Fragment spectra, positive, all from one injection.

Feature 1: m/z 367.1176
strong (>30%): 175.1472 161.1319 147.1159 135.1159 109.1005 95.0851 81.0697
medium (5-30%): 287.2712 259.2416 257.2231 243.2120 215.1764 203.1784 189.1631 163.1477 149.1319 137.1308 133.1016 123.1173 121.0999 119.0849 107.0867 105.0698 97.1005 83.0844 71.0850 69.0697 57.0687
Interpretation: Tentative formulas, best first: C21H19O6+ (81% of fragment height). Under C21H19O6+: peaks explained: 133.1016 C10H13+, 121.0999 C9H13+, 119.0849 C9H11+, 105.0698 C8H9+, 95.0851 C7H11+, 83.0844 C6H11+, 81.0697 C6H9+, 71.0850 C5H11+, 69.0697 C5H9+, 57.0687 C4H9+. Elutes at 3.6 min.

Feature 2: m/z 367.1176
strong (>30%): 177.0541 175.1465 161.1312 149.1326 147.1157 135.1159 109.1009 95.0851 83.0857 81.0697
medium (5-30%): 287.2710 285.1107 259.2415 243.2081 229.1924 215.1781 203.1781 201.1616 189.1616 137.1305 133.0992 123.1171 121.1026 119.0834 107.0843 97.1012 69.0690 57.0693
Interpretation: Best ion formula, uncertain: C21H19O6+. Another ion of the same compound would help confirm this. Elutes at 3.0 min.

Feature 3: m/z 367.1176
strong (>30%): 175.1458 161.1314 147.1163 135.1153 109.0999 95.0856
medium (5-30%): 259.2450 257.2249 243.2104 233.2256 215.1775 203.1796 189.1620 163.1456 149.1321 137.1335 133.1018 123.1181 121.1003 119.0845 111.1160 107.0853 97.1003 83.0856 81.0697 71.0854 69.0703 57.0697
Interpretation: Small ions: 161.1314 C12H17+, 149.1321 C11H17+, 147.1163 C11H15+, 133.1018 C10H13+, 121.1003 C9H13+, 119.0845 C9H11+, 111.1160 C8H15+, 107.0853 C8H11+, 97.1003 C7H13+, 95.0856 C7H11+, 83.0856 C6H11+, 81.0697 C6H9+, 71.0854 C5H11+, 69.0703 C5H9+, 57.0697 C4H9+. Elutes at 3.8 min.

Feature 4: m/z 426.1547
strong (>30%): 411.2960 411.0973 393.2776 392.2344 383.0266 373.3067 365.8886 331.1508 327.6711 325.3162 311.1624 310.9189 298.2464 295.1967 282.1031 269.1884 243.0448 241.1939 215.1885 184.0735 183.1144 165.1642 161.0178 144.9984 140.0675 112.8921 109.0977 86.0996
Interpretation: Small ions: 165.1642 C12H21+. Elutes at 3.1 min.

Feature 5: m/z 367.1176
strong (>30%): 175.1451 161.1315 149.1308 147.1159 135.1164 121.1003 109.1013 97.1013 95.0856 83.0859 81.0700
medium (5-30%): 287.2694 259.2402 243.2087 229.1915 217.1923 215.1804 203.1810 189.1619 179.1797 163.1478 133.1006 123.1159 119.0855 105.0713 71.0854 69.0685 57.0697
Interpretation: Tentative formulas, best first: C21H19O6+ (71% of fragment height). Under C21H19O6+: fragments: 133.1006 C10H13+, 121.1003 C9H13+, 119.0855 C9H11+, 95.0856 C7H11+, 83.0859 C6H11+, 81.0700 C6H9+, 71.0854 C5H11+, 57.0697 C4H9+. Elutes at 3.4 min.

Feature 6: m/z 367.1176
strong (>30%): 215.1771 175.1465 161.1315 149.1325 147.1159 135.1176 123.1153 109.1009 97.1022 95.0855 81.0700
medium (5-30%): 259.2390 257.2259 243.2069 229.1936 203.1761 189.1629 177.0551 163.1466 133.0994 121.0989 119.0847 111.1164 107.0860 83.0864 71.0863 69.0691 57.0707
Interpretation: Small ions: 161.1315 C12H17+, 149.1325 C11H17+, 147.1159 C11H15+, 119.0847 C9H11+, 111.1164 C8H15+, 109.1009 C8H13+, 107.0860 C8H11+, 95.0855 C7H11+, 81.0700 C6H9+, 71.0863 C5H11+, 69.0691 C5H9+. Elutes at 3.4 min.

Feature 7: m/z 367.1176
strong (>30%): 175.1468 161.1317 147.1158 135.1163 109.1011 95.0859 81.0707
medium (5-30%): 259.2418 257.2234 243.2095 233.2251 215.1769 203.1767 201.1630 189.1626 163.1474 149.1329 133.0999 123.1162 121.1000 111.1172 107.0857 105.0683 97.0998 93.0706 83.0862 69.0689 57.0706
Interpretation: Tentative formulas, best first: C21H19O6+ (73% of fragment height); C22H23OS2+ (77% of fragment height); C14H24O9P+ (77% of fragment height). Under C21H19O6+: main product ions: 133.0999 C10H13+, 121.1000 C9H13+, 107.0857 C8H11+, 95.0859 C7H11+, 93.0706 C7H9+, 83.0862 C6H11+, 69.0689 C5H9+, 57.0706 C4H9+. Elutes at 3.6 min.

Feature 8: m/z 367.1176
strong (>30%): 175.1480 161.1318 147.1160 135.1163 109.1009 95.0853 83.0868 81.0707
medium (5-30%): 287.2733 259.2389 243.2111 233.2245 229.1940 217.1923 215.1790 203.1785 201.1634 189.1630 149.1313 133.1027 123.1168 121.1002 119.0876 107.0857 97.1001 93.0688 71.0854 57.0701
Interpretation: Best ion formula, uncertain: C21H19O6+. Another ion of the same compound would help confirm this. Elutes at 3.0 min.

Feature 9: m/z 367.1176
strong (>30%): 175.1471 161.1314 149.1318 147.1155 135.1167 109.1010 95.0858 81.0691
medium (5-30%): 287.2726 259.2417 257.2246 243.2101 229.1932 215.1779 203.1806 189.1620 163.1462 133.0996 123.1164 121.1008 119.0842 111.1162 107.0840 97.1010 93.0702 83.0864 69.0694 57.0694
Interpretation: Tentative formulas, best first: C21H19O6+ (77% of fragment height). Under C21H19O6+: main product ions: 121.1008 C9H13+, 119.0842 C9H11+, 95.0858 C7H11+, 93.0702 C7H9+, 81.0691 C6H9+, 69.0694 C5H9+, 57.0694 C4H9+. Elutes at 2.8 min.

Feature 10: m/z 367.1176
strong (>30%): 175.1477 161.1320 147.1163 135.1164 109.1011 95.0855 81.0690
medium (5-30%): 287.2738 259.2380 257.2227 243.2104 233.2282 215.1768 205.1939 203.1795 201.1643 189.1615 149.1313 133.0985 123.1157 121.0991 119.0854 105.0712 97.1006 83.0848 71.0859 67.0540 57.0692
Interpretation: Best ion formula, uncertain: C21H19O6+. Another ion of the same compound would help confirm this. Elutes at 2.9 min.

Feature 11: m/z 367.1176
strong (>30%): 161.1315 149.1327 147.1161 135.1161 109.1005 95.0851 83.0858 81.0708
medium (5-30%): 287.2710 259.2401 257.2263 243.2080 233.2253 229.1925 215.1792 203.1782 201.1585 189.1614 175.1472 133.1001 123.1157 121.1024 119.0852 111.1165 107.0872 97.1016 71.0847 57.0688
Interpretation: Tentative formulas, best first: C21H19O6+ (71% of fragment height). If right, neutral C21H18O6, [M+H]+. Under C21H19O6+: fragment formulas: 133.1001 C10H13+, 119.0852 C9H11+, 95.0851 C7H11+, 83.0858 C6H11+, 71.0847 C5H11+, 57.0688 C4H9+. Elutes at 3.7 min.

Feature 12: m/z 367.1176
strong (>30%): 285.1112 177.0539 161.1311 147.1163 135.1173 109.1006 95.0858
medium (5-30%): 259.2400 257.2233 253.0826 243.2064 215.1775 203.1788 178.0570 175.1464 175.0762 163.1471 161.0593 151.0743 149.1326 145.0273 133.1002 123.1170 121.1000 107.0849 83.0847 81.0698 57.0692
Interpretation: Best ion formula, uncertain: C21H19O6+. Elutes at 3.2 min.

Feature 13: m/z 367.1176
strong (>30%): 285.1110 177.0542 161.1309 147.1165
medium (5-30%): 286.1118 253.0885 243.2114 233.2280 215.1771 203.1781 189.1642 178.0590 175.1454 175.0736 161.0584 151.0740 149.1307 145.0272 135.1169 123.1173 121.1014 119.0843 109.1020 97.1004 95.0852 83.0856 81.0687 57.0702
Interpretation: Best ion formula, uncertain: C21H19O6+. Estimated probability 0.63. Elutes at 3.1 min.
Annotated peaks: m/z 285.1110 C17H17O4+ loss of C4H2O2; m/z 177.0542 C10H9O3+; m/z 161.0584 C10H9O2+; m/z 151.0740 C9H11O2+; m/z 145.0272 C9H5O2+; m/z 121.1014 C9H13+; m/z 119.0843 C9H11+; m/z 95.0852 C7H11+; m/z 83.0856 C6H11+; m/z 81.0687 C6H9+; m/z 57.0702 C4H9+

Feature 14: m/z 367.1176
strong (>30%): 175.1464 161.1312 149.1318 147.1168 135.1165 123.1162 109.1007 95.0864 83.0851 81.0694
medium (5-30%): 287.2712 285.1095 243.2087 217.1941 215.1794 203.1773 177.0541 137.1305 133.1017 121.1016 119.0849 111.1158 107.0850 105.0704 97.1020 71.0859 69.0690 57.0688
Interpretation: Best ion formula, uncertain: C21H19O6+. Another ion of the same compound would help confirm this. Elutes at 3.3 min.

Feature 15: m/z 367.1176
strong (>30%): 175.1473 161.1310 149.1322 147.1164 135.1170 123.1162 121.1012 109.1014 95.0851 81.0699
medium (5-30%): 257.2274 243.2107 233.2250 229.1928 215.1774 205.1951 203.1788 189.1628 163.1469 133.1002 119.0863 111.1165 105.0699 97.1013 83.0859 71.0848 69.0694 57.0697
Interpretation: Tentative formulas, best first: C21H19O6+ (85% of fragment height); C14H24O9P+ (85% of fragment height). Under C21H19O6+: fragment formulas: 133.1002 C10H13+, 121.1012 C9H13+, 105.0699 C8H9+, 95.0851 C7H11+, 83.0859 C6H11+, 81.0699 C6H9+, 71.0848 C5H11+, 69.0694 C5H9+, 57.0697 C4H9+. Elutes at 3.5 min.

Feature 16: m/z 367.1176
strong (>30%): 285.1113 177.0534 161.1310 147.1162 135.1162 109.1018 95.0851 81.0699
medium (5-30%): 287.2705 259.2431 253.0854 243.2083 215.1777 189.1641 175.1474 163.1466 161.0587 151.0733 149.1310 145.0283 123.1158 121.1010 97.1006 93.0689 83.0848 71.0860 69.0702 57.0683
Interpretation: Best ion formula, uncertain: C21H19O6+. Elutes at 3.1 min.

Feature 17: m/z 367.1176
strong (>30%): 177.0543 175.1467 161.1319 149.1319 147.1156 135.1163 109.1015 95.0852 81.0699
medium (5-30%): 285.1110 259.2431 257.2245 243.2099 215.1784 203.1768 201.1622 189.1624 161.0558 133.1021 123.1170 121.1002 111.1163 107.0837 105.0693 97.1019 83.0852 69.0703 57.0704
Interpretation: Best ion formula, uncertain: C21H19O6+. Elutes at 3.3 min.

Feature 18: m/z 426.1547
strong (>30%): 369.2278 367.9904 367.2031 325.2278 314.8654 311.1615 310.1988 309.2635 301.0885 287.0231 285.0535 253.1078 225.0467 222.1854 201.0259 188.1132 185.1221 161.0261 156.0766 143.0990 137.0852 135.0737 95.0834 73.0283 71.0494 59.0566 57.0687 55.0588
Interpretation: Best ion formula, uncertain: C23H24NO7+. Much of the strong signal is not assigned to this ion. Elutes at 3.0 min.

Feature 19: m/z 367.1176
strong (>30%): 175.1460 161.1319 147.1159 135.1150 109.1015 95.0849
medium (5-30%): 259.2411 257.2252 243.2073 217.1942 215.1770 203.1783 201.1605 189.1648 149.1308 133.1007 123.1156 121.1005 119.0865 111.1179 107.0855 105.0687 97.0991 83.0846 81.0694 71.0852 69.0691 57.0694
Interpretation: Small ions: 161.1319 C12H17+, 147.1159 C11H15+, 133.1007 C10H13+, 121.1005 C9H13+, 109.1015 C8H13+, 107.0855 C8H11+, 105.0687 C8H9+, 95.0849 C7H11+, 83.0846 C6H11+, 81.0694 C6H9+, 71.0852 C5H11+, 69.0691 C5H9+, 57.0694 C4H9+. Elutes at 2.8 min.

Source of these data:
Species: Homo sapiens
Mass spectrometer: 6520 Quadrupole Time-of-Flight LC/MS
Study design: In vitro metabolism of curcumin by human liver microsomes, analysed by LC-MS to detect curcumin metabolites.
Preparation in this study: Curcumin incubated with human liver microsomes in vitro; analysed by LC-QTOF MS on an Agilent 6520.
Treatment: curcumin
Material: human liver microsomes
Setting: in vitro incubation
Study: curcumin metabolite by human liver microsomes in vitro
Keywords: curcumin, metabolite
